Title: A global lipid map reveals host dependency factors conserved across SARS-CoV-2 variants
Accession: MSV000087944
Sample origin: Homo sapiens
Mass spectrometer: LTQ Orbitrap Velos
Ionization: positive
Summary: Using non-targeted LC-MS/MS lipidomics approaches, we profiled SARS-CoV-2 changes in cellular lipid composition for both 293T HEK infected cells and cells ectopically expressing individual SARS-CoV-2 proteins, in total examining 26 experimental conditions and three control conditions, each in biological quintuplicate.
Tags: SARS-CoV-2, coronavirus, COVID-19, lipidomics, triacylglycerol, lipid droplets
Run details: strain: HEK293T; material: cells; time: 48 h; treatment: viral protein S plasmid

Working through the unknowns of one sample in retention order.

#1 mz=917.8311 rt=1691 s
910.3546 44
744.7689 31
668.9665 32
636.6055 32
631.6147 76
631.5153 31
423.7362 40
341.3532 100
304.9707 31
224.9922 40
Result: Ion formula probably C57H109N2O6+. This ion alone may not settle the call.

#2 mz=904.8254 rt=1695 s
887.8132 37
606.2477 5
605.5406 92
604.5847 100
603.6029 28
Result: Composition C57H108NO6+; not identified further. What was isolated is the M+2 isotope of that ion.

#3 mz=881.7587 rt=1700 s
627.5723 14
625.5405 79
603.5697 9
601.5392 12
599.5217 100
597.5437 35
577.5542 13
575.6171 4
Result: Composition C55H102NaO6+; not identified further. This scan alone may not settle the call.

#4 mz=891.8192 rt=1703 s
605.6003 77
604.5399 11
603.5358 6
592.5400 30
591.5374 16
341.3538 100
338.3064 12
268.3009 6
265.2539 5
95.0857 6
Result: Ion formula probably C56H108NO6+. What was isolated is the M+1 isotope of that ion.

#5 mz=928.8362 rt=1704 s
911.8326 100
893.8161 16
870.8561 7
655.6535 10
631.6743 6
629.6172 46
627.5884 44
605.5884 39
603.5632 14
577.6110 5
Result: Ion formula probably C59H110NO6+. (p = 0.79).
Peaks: m/z 911.8326 C59H109NO5+• | m/z 605.5884 C40H77O3+

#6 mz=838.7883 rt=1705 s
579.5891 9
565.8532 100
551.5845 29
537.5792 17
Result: Ion formula probably C52H104NO6+. This scan alone may not settle the call. Much of the strong signal is not assigned to this ion.

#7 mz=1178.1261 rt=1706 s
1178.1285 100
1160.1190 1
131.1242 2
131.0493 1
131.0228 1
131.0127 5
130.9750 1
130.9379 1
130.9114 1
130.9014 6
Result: Precursor loses H2O to 1160.1190. Formula: undetermined. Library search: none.

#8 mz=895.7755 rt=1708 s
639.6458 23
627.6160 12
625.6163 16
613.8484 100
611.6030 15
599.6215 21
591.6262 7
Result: Composition C56H104NaO6+; not identified further. This scan alone may not settle the call.

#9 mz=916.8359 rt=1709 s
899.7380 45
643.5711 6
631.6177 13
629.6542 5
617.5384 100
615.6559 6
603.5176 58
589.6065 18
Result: Composition C58H110NO6+; not identified further. This scan alone may not settle the call.

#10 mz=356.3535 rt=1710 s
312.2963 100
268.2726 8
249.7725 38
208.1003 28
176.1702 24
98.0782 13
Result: Composition C22H46NO2+; not identified further. Much of the strong signal is not assigned to this ion.

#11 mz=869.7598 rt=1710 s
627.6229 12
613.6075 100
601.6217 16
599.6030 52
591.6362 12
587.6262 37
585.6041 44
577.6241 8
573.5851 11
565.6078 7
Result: Ion formula probably C56H101O6+. This scan alone may not settle the call.

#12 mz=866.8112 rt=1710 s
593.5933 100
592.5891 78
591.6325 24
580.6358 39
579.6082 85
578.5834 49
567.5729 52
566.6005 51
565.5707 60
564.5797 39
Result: Ion formula probably C54H106NO6+. What was isolated is the M+2 isotope of that ion.

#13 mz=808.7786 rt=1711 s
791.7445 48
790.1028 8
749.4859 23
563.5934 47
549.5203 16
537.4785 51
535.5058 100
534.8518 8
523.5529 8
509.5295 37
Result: Ion formula probably C51H102NO5+.

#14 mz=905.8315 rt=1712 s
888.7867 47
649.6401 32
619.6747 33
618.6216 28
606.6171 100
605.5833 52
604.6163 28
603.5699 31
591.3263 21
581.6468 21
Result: Ion formula probably C56H109N2O6+. This ion alone may not settle the call.

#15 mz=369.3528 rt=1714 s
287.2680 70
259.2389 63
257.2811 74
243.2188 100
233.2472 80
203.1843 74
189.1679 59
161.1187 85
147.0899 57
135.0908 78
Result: Ion formula probably C27H45+. This scan alone may not settle the call. Much of the strong signal is not assigned to this ion.

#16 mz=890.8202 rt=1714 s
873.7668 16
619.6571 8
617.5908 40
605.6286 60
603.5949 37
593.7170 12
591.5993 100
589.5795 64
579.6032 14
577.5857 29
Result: Ion formula probably C56H108NO6+.

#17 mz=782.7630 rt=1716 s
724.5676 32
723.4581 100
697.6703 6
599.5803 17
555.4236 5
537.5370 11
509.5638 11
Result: Ion formula probably C49H100NO5+. This scan alone may not settle the call. Much of the strong signal is not assigned to this ion.

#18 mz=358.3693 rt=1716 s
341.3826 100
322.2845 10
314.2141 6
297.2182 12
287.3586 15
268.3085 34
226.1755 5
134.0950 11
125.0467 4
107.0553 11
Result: Ion formula probably C22H48NO2+.

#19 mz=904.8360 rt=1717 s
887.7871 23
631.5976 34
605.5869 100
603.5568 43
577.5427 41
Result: Ion formula probably C57H110NO6+.

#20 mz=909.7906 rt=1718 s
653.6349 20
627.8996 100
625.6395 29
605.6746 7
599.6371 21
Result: Composition C57H106NaO6+; not identified further. This scan alone may not settle the call.

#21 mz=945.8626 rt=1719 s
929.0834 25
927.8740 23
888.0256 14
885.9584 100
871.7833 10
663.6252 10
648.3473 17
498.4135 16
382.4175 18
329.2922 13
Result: Ion formula probably C59H113N2O6+. This ion alone may not settle the call.

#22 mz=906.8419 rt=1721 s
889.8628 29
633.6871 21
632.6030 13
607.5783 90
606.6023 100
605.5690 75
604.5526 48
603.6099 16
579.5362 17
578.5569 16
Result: Composition C57H110NO6+; not identified further. What was isolated is the M+2 isotope of that ion.

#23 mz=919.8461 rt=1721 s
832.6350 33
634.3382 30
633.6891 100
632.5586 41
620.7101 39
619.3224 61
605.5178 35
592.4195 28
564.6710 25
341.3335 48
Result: Ion formula probably C57H111N2O6+. This ion alone may not settle the call.

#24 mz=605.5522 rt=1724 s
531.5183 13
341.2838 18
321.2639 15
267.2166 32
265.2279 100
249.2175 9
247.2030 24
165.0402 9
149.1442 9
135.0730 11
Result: Composition C39H73O4+; not identified further. This scan alone may not settle the call. Much of the strong signal is not assigned to this ion.

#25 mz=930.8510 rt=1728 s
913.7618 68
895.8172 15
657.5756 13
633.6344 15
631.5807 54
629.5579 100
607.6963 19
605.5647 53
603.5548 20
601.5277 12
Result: Composition C59H112NO6+; not identified further.

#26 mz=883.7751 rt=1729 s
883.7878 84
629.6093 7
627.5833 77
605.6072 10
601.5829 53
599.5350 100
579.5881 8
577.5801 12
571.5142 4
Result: Composition C55H104NaO6+; not identified further. This scan alone may not settle the call.

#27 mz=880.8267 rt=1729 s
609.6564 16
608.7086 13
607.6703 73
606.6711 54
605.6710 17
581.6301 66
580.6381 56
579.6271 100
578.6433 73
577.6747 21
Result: Ion formula probably C55H108NO6+. What was isolated is the M+2 isotope of that ion.

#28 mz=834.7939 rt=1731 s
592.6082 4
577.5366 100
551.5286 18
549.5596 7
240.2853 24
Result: Ion formula probably C53H104NO5+. Much of the strong signal is not assigned to this ion.

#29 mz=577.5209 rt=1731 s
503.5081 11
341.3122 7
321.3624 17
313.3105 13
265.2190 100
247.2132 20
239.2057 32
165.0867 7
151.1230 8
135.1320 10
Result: Ion formula probably C37H69O4+. Much of the strong signal is not assigned to this ion.

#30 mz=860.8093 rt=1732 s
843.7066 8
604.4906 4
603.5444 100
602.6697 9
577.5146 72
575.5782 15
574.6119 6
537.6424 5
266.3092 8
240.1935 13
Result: Composition C55H106NO5+; not identified further.

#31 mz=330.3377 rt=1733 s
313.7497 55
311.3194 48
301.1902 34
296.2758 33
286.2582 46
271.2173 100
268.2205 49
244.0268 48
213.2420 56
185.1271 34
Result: Ion formula probably C20H44NO2+. Much of the strong signal is not assigned to this ion.

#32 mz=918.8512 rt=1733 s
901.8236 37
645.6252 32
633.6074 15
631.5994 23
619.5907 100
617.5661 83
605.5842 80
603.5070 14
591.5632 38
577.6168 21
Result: Ion formula probably C58H112NO6+.

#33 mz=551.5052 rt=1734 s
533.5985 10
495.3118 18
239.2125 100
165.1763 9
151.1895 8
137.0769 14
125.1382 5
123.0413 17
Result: Composition C35H67O4+; not identified further. This scan alone may not settle the call.

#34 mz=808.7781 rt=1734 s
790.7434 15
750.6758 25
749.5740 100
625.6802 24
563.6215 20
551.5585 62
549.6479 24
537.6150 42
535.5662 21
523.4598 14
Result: Ion formula probably C51H102NO5+.
